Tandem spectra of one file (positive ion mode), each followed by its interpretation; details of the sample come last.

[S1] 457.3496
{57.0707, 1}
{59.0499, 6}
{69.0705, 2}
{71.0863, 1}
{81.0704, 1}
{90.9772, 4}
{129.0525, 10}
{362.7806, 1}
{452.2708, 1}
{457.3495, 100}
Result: By mass alone: 81.0704 C6H9+, 71.0863 C5H11+, 69.0705 C5H9+. No formula scored well. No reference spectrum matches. RT 35.7 min.

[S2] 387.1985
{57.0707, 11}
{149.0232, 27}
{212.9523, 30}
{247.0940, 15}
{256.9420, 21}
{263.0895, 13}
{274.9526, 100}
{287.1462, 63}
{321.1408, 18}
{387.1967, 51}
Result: No formula scored well. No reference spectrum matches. RT 35.8 min.

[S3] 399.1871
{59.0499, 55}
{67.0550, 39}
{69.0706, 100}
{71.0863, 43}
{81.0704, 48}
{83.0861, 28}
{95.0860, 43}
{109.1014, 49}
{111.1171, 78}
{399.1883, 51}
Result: By mass alone: 111.1171 C8H15+, 109.1014 C8H13+, 95.0860 C7H11+, 83.0861 C6H11+, 81.0704 C6H9+, 71.0863 C5H11+, 69.0706 C5H9+. No formula scored well. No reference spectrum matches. RT 35.8 min.

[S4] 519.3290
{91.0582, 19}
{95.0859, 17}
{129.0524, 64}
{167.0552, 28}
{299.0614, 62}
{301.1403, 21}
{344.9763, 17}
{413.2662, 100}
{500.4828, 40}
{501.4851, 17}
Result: By mass alone: 95.0859 C7H11+. No formula scored well. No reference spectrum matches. RT 35.8 min.

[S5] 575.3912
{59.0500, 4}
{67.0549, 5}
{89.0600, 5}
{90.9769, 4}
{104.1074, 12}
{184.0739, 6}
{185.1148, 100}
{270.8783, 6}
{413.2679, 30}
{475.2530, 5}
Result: By mass alone: 104.1074 C5H14NO+, 89.0600 C4H9O2+. No formula scored well. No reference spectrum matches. RT 35.8 min.

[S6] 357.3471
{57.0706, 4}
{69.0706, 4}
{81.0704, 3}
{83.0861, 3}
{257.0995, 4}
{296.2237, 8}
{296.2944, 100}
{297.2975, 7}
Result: Ion formula probably C21H45N2O2+. RT 35.8 min.

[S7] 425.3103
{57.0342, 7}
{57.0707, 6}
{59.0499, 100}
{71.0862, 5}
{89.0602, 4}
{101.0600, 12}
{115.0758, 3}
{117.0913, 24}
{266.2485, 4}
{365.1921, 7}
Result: Likely PPG (7), CC(O)COC(C)COC(C)COC(C)COC(C)COC(C)COC(C)CO (C21H44O8, [M+H]+). Class: Organooxygen compounds. Estimated probability 0.70. RT 35.8 min.
Annotated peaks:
- 117.0913 C6H13O2+
- 101.0600 C5H9O2+
- 89.0602 C4H9O2+ (piece *COC(C)CO)
- 71.0862 C5H11+
- 59.0499 C3H7O+
- 57.0707 C4H9+
- 57.0342 C3H5O+
Possible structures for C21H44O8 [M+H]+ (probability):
- PPG (7), CC(O)COC(C)COC(C)COC(C)COC(C)COC(C)COC(C)CO, p=70%
- other, p=30%

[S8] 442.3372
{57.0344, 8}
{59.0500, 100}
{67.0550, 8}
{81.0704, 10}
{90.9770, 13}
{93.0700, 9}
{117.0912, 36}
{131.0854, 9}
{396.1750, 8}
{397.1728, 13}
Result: [M+NH4]+ of C21H44O8; probably PPG (7), CC(O)COC(C)COC(C)COC(C)COC(C)COC(C)COC(C)CO or a near isomer. Class: Organooxygen compounds. Estimated probability 0.86. RT 35.8 min.
Annotated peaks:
- 131.0854 C10H11+
- 117.0912 C6H13O2+
- 93.0700 C7H9+
- 81.0704 C6H9+
- 67.0550 C5H7+
- 59.0500 C3H7O+
- 57.0344 C3H5O+
Possible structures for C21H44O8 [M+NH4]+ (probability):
- PPG (7), CC(O)COC(C)COC(C)COC(C)COC(C)COC(C)COC(C)CO, p=31%
- CC(O)COCC(C)OCC(C)OCC(C)OCC(C)OCC(C)OCC(C)O, p=6%
- other, p=63%

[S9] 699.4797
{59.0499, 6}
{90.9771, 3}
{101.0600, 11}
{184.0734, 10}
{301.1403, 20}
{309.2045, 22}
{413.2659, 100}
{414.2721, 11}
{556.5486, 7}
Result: Ion formula probably C40H68NaO8+. RT 35.8 min.

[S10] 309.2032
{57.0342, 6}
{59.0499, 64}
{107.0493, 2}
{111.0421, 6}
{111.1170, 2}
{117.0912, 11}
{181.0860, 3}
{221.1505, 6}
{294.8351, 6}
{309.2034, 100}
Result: [M+Na]+ of C16H30O4; best candidate, uncertain: 2,2,4-Trimethyl-1,3-pentadienol diisobutyrate, CC(C)C(=O)OCC(C)(C)C(OC(=O)C(C)C)C(C)C. Estimated probability 0.52. RT 35.9 min.
Annotated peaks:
- 309.2034 precursor
- 117.0912 C6H13O2+ (C10H17NaO2 lost)
- 111.0421 C4H8NaO2+ (C12H22O2 lost)
- 59.0499 C3H7O+
- 57.0342 C3H5O+
Possible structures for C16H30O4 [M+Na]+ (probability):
- 2,2,4-Trimethyl-1,3-pentadienol diisobutyrate, CC(C)C(=O)OCC(C)(C)C(OC(=O)C(C)C)C(C)C, p=52%
- other, p=48%

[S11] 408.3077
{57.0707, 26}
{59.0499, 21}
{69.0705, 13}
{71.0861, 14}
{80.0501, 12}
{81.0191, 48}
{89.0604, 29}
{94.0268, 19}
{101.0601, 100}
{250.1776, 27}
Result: By mass alone: 101.0601 C5H9O2+, 89.0604 C4H9O2+, 80.0501 C5H6N+, 71.0861 C5H11+, 69.0705 C5H9+. Commonly read as 89.0604 (polyethylene glycol unit), though other structures fit. No formula scored well. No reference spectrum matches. RT 35.9 min.

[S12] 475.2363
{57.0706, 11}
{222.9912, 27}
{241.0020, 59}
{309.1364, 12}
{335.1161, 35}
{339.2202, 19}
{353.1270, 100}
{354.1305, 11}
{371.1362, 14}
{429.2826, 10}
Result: By mass alone: 57.0706 C4H9+. No formula scored well. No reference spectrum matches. RT 35.9 min.

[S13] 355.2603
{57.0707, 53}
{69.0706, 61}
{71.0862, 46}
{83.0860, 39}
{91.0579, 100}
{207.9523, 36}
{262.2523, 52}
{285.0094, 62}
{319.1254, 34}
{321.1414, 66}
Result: By mass alone: 83.0860 C6H11+, 71.0862 C5H11+, 69.0706 C5H9+. No formula scored well. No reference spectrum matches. RT 35.9 min.

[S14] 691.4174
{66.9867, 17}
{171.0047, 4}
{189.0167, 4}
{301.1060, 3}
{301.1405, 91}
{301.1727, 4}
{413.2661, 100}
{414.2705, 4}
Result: Ion C40H60NaO8+, likely [M+Na]+ of C40H60O8; structure open. RT 36.0 min.

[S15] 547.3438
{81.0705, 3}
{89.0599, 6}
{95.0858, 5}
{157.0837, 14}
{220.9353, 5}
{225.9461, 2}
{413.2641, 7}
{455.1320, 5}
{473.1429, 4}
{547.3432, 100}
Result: By mass alone: 95.0858 C7H11+, 89.0599 C4H9O2+, 81.0705 C6H9+. Commonly read as 89.0599 (polyethylene glycol unit), though other structures fit. No formula scored well. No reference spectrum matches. RT 36.0 min.

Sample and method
Source: Bathymodiolus childressi
Mass spectrometer: Q Exactive
Preparation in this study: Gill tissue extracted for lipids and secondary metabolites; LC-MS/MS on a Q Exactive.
Material: gill tissue
Project: Bathymodiolus comp
Tags: metabolomics
